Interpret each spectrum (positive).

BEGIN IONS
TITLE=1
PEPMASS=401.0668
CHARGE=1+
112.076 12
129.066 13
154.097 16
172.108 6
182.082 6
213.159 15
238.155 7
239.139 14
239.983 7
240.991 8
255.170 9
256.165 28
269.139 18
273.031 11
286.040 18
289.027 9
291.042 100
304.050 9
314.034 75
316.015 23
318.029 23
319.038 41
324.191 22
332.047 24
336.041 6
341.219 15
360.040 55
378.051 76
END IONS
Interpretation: By mass alone: 172.108 C7H14N3O2+, 154.097 C7H12N3O+, 129.066 C5H9N2O2+. No formula scored well. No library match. Elutes at 3.2 min.

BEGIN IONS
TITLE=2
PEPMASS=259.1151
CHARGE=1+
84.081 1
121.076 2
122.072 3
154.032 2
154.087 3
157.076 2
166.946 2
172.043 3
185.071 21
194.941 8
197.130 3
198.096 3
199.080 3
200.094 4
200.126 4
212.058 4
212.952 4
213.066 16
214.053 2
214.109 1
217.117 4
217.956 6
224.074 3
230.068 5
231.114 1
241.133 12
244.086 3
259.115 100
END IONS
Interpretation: Ion formula probably C10H20NaO6+. Another ion of the same compound would help confirm this. Elutes at 2.8 min.

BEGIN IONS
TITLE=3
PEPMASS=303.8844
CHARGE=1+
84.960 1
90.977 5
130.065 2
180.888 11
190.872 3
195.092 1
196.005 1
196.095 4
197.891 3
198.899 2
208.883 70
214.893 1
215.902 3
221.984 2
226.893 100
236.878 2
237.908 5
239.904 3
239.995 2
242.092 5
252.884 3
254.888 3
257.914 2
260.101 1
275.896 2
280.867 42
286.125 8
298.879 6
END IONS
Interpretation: Reads as inorganic or metal-containing ion. Elutes at 2.6 min.

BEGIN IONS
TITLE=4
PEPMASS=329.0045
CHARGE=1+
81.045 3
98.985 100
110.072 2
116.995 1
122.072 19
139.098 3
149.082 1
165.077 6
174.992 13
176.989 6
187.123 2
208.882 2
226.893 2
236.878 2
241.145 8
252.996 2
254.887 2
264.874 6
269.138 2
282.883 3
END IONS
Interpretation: Likely formula C10H14N2O4S2 ([M+K]+, ion C10H14KN2O4S2+). This scan alone may not settle the call. Elutes at 3.0 min.
Peak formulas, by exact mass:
  m/z 176.989 C6H6KN2S+
  m/z 98.985 C2H4KO2+

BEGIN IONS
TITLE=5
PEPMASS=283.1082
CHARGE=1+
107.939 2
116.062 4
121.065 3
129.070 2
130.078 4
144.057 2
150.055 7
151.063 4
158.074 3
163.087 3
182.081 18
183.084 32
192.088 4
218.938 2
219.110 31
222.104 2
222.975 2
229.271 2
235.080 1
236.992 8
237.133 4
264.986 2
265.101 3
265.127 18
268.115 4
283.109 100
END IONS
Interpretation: Ion formula probably C11H20N2NaO3S+. This scan alone may not settle the call. Elutes at 2.5 min.
Peak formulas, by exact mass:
  m/z 283.109 C11H20N2NaO3S+ (precursor)
  m/z 219.110 C10H16N2NaO2+ (CH4OS lost)
  m/z 183.084 C10H15OS+
  m/z 182.081 C9H12NO3+
  m/z 163.087 C9H11N2O+
  m/z 151.063 C8H9NO2+•
  m/z 150.055 C8H8NO2+
  m/z 130.078 C10H10+•
  m/z 129.070 C10H9+
  m/z 121.065 C8H9O+
  m/z 116.062 C9H8+•

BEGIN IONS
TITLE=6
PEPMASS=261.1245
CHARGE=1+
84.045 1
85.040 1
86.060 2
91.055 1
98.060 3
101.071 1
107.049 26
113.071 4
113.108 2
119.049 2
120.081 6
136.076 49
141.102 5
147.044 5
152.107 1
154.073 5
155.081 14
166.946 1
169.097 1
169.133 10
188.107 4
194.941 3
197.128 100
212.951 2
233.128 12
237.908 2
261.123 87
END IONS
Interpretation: Likely formula C14H16N2O3 ([M+H]+, ion C14H17N2O3+). Elutes at 2.6 min.

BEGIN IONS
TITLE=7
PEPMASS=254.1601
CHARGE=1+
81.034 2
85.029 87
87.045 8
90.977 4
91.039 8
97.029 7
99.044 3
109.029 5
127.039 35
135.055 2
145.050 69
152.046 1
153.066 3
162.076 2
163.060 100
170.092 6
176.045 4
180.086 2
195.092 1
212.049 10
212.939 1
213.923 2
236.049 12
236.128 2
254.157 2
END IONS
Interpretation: By mass alone: 170.092 C7H12N3O2+, 91.039 C3H7O3+. No formula scored well. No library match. Elutes at 2.8 min.

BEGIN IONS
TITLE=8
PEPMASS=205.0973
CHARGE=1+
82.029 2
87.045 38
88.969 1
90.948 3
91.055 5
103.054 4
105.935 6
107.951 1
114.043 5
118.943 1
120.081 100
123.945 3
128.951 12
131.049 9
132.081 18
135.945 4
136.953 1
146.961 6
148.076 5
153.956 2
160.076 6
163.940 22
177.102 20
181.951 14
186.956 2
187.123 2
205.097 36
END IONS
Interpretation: Tentatively O=C1CNC(=O)C(Cc2ccccc2)N1 or a related isomer (C11H12N2O2, [M+H]+). Likely class: Carboxylic acids and derivatives. Elutes at 2.6 min.
Candidates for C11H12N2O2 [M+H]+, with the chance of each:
  O=C1CNC(=O)C(Cc2ccccc2)N1: 0.55
  5-benzyl-1,3-diazinane-4,6-dione, O=C1NCNC(=O)C1Cc1ccccc1: 0.03
  other: 0.42
Peak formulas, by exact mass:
  m/z 205.097 C11H13N2O2+ (precursor)
  m/z 177.102 C10H13N2O+ (CO lost)
  m/z 160.076 C10H10NO+ (CH3NO lost)
  m/z 148.076 C9H10NO+ (C2H3NO lost)
  m/z 132.081 C9H10N+ (C2H3NO2 lost)
  m/z 131.049 C9H7O+ (C2H6N2O lost)
  m/z 120.081 C8H10N+ (C3H3NO2 lost)
  m/z 91.055 C7H7+
  m/z 87.045 C4H7O2+

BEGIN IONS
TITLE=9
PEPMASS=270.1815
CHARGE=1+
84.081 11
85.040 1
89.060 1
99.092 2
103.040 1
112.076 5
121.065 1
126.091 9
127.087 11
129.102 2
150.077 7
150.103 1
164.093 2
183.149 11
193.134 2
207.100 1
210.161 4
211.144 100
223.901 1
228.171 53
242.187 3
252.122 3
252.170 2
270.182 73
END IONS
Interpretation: Likely formula C13H23N3O3 ([M+H]+, ion C13H24N3O3+). Likely class: Carboxylic acids and derivatives. Elutes at 2.8 min.
Candidates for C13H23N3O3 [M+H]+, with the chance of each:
  CC(=O)NCCCCC1NC(=O)C(C(C)C)NC1=O (in silico): 0.16
  other: 0.84
Peak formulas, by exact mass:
  m/z 270.182 C13H24N3O3+ (precursor)
  m/z 228.171 C11H22N3O2+ (C2H2O lost)
  m/z 211.144 C11H19N2O2+ (C2H5NO lost)
  m/z 183.149 C10H19N2O+ (C3H5NO2 lost)
  m/z 127.087 C6H11N2O+
  m/z 126.091 C7H12NO+
  m/z 112.076 C6H10NO+
  m/z 84.081 C5H10N+

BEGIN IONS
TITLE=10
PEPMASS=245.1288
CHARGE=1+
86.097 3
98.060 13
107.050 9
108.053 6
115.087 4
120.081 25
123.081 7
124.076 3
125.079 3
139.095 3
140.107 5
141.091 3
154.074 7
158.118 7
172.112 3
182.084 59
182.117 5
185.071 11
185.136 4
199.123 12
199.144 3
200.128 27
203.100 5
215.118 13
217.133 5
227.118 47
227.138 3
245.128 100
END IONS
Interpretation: Likely formula C14H16N2O2 ([M+H]+, ion C14H17N2O2+). Elutes at 2.8 min.
Candidates, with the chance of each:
  cyclo(L-Phe-D-Pro), O=C1NC(Cc2ccccc2)C(=O)N2CCCC12 as [M+H]+: 0.44
  Prolylyphenylalanine, O=C(O)C(Cc1ccccc1)NC(=O)C1CCCN1 as [M+H-H2O]+: 0.06
  other: 0.50
Peak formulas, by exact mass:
  m/z 245.128 C14H17N2O2+ (precursor)
  m/z 227.118 C14H15N2O+ (H2O lost)
  m/z 217.133 C13H17N2O+ (CO lost)
  m/z 215.118 C13H15N2O+ (CH2O lost)
  m/z 199.123 C13H15N2+ (CH2O2 lost)
  m/z 185.071 C11H9N2O+ (C3H8O lost)
  m/z 182.084 C12H10N2+•
  m/z 172.112 C12H14N+ (C2H3NO2 lost)
  m/z 154.074 C7H10N2O2+•
  m/z 141.091 C8H13O2+
  m/z 140.107 C8H14NO+
  m/z 124.076 C7H10NO+
  m/z 123.081 C8H11O+
  m/z 120.081 C8H10N+
  m/z 115.087 C5H11N2O+
  m/z 107.050 C7H7O+
  m/z 98.060 C5H8NO+
  m/z 86.097 C5H12N+

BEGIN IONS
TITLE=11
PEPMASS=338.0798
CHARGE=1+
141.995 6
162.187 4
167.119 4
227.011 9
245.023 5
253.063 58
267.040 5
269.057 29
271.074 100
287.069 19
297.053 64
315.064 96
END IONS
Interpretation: Reads as iron adduct ion (FeC13H20N3O4+). This scan alone may not settle the call. Elutes at 2.6 min.

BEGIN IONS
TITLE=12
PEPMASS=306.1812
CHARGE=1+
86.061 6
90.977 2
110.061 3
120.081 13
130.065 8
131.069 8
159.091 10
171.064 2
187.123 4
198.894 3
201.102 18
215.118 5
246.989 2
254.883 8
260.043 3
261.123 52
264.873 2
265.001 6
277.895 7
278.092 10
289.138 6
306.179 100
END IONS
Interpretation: Precursor loses C2H7N to 261.123. By mass alone: 159.091 C10H11N2+, 130.065 C9H8N+, 120.081 C8H10N+, 110.061 C6H8NO+, 86.061 C4H8NO+. Ranked ion formulas (unconfirmed): C16H24N3O3+, score 0.42. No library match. Elutes at 3.2 min.

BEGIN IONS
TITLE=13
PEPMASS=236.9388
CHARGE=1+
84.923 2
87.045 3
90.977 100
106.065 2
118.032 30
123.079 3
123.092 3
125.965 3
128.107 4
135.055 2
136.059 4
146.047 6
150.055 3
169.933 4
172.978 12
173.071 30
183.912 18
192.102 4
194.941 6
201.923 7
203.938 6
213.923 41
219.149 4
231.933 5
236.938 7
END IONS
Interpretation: Reads as inorganic or metal-containing ion. Elutes at 2.8 min.

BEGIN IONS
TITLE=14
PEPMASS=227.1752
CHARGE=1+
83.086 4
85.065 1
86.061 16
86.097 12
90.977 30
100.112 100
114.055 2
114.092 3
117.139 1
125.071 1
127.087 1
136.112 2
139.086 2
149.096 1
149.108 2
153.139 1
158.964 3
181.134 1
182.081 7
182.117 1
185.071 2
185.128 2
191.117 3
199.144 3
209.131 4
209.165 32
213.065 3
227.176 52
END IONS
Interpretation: Tentatively 1,8-diazacyclotetradecane-2,7-dione, O=C1CCCCC(=O)NCCCCCCN1 (C12H22N2O2, [M+H]+). Elutes at 2.6 min.
Candidates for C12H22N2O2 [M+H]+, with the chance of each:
  1,8-diazacyclotetradecane-2,7-dione, O=C1CCCCC(=O)NCCCCCCN1: 0.62
  other: 0.38
Peak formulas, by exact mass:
  m/z 227.176 C12H23N2O2+ (precursor)
  m/z 209.165 C12H21N2O+ (H2O lost)
  m/z 100.112 C6H14N+
  m/z 86.097 C5H12N+
  m/z 86.061 C4H8NO+

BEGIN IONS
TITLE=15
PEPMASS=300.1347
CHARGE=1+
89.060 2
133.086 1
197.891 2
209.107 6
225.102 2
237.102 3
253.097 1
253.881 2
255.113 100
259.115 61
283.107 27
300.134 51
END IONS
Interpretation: Likely formula C16H17N3O3 ([M+H]+, ion C16H18N3O3+). Elutes at 2.8 min.
Peak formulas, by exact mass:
  m/z 300.134 C16H18N3O3+ (precursor)
  m/z 283.107 C16H15N2O3+ (NH3 lost)
  m/z 255.113 C15H15N2O2+ (CH3NO lost)
  m/z 209.107 C14H13N2+ (C2H5NO3 lost)

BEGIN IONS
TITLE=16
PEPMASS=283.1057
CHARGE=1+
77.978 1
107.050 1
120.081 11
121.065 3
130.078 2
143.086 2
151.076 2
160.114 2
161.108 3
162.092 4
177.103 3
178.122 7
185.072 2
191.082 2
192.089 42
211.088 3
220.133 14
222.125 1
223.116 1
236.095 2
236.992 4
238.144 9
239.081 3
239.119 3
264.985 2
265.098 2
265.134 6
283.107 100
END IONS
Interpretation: Ion formula probably C14H16N2NaO3+. This scan alone may not settle the call. Elutes at 3.1 min.
Peak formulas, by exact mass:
  m/z 283.107 C14H16N2NaO3+ (precursor)
  m/z 211.088 C13H11N2O+ (CH5NaO2 lost)
  m/z 192.089 C10H12N2O2+•
  m/z 191.082 C10H11N2O2+ (C4H5NaO lost)
  m/z 178.122 C11H16NO+
  m/z 177.103 C10H13N2O+
  m/z 162.092 C10H12NO+
  m/z 161.108 C10H13N2+
  m/z 151.076 C9H11O2+
  m/z 143.086 C11H11+
  m/z 121.065 C8H9O+
  m/z 120.081 C8H10N+

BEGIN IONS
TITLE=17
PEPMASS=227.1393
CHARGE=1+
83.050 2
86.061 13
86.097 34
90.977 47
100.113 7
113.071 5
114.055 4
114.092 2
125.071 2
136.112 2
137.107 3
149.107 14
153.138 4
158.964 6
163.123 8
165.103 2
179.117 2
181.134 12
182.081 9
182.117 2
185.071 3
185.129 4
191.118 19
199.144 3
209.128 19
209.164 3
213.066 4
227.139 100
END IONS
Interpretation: Likely formula C11H18N2O3 ([M+H]+, ion C11H19N2O3+). Likely class: Carboxylic acids and derivatives. Elutes at 2.7 min.
Peak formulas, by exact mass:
  m/z 227.139 C11H19N2O3+ (precursor)
  m/z 209.128 C11H17N2O2+ (H2O lost)
  m/z 199.144 C10H19N2O2+ (CO lost)
  m/z 191.118 C11H15N2O+ (2 H2O lost)
  m/z 185.129 C9H17N2O2+ (C2H2O lost)
  m/z 182.081 C9H12NO3+ (C2H7N lost)
  m/z 181.134 C10H17N2O+ (CH2O2 lost)
  m/z 179.117 C10H15N2O+ (CH4O2 lost)
  m/z 163.123 C10H15N2+ (CH2O2 + H2O lost)
  m/z 153.138 C9H17N2+ (C2H2O3 lost)
  m/z 149.107 C9H13N2+ (C2H6O3 lost)
  m/z 137.107 C8H13N2+ (C3H6O3 lost)
  m/z 136.112 C9H14N+ (C2H5NO3 lost)
  m/z 125.071 C6H9N2O+
  m/z 114.092 C6H12NO+
  m/z 114.055 C5H8NO2+
  m/z 113.071 C5H9N2O+
  m/z 100.113 C6H14N+
  m/z 86.097 C5H12N+
  m/z 86.061 C4H8NO+
  m/z 83.050 C5H7O+

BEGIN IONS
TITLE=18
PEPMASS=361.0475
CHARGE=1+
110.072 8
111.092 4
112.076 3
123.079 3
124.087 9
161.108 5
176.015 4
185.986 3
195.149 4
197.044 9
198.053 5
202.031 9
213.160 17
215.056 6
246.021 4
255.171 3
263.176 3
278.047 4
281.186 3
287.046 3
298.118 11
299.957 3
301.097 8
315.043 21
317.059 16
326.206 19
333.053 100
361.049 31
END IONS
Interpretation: Precursor loses CO to 333.053, CO2 to 317.059, CH2O2 to 315.043. By mass alone: 124.087 C6H10N3+. No formula scored well. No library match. Elutes at 3.1 min.

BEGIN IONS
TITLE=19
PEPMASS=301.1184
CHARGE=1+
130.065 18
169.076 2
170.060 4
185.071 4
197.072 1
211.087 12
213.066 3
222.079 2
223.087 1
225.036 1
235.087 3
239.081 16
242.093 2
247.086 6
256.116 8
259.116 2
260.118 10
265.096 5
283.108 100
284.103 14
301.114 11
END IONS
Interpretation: Tentatively 3,4,5-trihydroxy-1-(9H-pyrido[3,4-b]indol-1-yl)pentan-1-one, O=C(CC(O)C(O)CO)c1nccc2c1[nH]c1ccccc12 (C16H16N2O4, [M+H]+). Likely class: Harmala alkaloids. Elutes at 2.9 min.
Candidates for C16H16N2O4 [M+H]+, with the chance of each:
  3,4,5-trihydroxy-1-(9H-pyrido[3,4-b]indol-1-yl)pentan-1-one, O=C(CC(O)C(O)CO)c1nccc2c1[nH]c1ccccc12: 0.61
  3,4,5-trihydroxy-2-(9H-pyrido[3,4-b]indol-1-yl)pentanal, O=CC(c1nccc2c1[nH]c1ccccc12)C(O)C(O)CO: 0.03
  other: 0.36
Peak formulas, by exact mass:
  m/z 283.108 C16H15N2O3+ (H2O lost)
  m/z 265.096 C16H13N2O2+ (2 H2O lost)
  m/z 247.086 C16H11N2O+ (3 H2O lost)
  m/z 239.081 C14H11N2O2+ (C2H6O2 lost)
  m/z 211.087 C13H11N2O+ (C3H6O3 lost)
  m/z 185.071 C11H9N2O+
  m/z 170.060 C11H8NO+
  m/z 130.065 C9H8N+

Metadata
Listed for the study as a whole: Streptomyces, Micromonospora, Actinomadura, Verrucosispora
Mass spectrometer: Q Exactive
Study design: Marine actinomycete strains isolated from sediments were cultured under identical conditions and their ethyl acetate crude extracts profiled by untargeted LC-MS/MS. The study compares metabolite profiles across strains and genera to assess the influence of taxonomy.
Strain: PTE-034
Medium: medium A1
Material: bacterial culture crude extract
Time: 7 days
Extract: ethyl acetate
Method: Q Exactive, C18, positive mode
Data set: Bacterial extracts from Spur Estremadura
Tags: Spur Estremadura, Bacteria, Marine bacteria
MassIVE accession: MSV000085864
